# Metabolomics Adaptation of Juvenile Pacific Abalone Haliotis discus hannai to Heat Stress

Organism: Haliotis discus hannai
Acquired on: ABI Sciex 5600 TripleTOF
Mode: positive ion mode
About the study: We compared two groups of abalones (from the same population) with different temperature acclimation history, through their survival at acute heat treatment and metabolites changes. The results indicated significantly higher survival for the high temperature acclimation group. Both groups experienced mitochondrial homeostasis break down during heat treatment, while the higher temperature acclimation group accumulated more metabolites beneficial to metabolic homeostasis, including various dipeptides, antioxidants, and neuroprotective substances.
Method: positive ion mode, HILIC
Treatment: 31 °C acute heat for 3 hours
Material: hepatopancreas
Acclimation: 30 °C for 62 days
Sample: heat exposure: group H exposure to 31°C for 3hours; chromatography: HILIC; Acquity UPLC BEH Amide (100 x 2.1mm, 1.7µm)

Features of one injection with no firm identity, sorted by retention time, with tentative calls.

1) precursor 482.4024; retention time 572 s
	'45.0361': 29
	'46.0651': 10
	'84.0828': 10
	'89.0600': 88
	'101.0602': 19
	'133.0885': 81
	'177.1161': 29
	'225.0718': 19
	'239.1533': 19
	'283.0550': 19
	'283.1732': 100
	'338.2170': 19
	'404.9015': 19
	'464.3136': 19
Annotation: Ion formula probably C25H56NO7+. This spectrum alone may not be enough to confirm it.

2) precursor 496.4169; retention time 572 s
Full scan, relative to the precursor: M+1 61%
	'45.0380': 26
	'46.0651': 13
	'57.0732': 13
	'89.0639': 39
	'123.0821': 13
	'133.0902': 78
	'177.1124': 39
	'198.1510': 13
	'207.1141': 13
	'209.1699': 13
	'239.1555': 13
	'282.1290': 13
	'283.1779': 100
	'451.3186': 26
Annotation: Ion formula probably C26H58NO7+. Some main peaks are unassigned, so the spectrum may be mixed.

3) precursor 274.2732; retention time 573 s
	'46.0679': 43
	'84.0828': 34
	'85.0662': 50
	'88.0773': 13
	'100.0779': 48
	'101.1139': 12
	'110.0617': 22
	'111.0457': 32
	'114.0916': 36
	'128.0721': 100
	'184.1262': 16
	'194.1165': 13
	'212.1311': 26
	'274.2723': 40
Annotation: Ion formula probably C16H36NO2+. Some main peaks are unassigned, so the spectrum may be mixed.

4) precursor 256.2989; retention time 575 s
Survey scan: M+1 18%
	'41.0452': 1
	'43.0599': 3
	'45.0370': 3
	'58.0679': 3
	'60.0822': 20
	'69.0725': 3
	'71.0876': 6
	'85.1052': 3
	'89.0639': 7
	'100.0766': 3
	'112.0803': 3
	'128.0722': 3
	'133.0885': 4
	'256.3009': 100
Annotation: Ion formula probably C17H38N+.

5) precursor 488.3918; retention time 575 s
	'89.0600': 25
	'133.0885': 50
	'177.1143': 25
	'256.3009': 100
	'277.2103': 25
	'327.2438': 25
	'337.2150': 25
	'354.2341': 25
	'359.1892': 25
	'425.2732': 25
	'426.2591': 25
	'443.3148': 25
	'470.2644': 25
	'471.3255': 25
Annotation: Ion formula probably C27H54NO6+. This spectrum alone may not be enough to confirm it. Some main peaks are unassigned, so the spectrum may be mixed.

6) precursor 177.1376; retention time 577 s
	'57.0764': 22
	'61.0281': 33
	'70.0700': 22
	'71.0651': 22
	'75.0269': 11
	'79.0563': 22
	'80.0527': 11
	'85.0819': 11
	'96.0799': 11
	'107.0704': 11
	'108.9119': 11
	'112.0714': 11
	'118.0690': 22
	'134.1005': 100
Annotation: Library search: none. Formula: undetermined. By mass alone: 107.0704 C4H11O3+.

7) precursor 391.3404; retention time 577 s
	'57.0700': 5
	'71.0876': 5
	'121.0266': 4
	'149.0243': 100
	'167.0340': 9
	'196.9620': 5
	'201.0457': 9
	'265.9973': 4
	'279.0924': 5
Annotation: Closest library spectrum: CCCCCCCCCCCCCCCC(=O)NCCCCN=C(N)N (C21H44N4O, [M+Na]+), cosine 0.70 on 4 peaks; too weak to name it. Formula: undetermined. By mass alone: 71.0876 C5H11+, 57.0700 C4H9+.

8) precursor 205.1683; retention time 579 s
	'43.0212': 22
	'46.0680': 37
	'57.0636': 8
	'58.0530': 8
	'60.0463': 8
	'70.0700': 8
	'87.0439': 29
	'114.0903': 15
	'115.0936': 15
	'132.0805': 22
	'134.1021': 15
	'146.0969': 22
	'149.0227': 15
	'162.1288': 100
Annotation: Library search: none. Formula: undetermined. Losses from the precursor: C3H9N to 146.0969. By mass alone: 60.0463 C2H6NO+.

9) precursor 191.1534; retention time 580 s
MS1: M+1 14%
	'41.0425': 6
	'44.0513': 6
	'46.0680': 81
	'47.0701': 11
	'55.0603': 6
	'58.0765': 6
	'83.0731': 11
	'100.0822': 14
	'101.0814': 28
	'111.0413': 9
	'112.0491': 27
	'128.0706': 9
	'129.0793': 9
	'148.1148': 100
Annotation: Ion formula probably C12H19N2+. This spectrum alone may not be enough to confirm it. Some main peaks are unassigned, so the spectrum may be mixed.

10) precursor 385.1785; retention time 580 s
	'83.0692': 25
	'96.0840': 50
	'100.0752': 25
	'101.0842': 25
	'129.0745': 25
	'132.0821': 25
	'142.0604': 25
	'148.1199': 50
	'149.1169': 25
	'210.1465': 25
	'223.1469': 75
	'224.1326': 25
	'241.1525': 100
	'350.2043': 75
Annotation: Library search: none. Formula: undetermined. By mass alone: 149.1169 C7H17O3+, 132.0821 C9H10N+.

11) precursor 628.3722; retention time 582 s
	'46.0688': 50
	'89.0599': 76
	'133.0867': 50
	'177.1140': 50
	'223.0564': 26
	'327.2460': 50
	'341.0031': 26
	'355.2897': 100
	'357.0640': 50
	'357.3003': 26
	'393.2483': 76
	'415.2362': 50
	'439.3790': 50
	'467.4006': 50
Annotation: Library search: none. Formula: undetermined. By mass alone: 89.0599 C4H9O2+.

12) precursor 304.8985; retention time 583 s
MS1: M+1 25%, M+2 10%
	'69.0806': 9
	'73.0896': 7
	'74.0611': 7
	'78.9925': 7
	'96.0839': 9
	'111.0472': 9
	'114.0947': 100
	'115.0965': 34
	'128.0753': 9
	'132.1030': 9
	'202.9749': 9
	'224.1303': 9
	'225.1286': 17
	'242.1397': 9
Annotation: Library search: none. Formula: undetermined. By mass alone: 74.0611 C3H8NO+.

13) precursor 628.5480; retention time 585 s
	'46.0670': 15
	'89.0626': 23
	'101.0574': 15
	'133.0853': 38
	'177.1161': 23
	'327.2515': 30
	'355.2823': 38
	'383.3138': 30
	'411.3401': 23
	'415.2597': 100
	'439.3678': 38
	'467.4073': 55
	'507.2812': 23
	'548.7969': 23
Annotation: Ion formula probably C37H74NO6+. The spectrum may be mixed.

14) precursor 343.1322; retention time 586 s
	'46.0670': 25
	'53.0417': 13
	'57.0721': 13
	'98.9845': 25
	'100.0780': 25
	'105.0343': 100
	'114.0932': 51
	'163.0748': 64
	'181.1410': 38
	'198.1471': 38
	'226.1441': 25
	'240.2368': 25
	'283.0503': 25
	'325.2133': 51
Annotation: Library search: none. Formula: undetermined. By mass alone: 100.0780 C5H10NO+, 46.0670 C2H8N+.

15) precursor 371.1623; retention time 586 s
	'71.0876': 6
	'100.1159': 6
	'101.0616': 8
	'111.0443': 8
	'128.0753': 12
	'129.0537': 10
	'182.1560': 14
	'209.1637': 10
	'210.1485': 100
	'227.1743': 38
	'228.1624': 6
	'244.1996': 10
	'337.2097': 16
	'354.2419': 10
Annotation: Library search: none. Formula: undetermined. By mass alone: 101.0616 C5H9O2+, 71.0876 C5H11+.
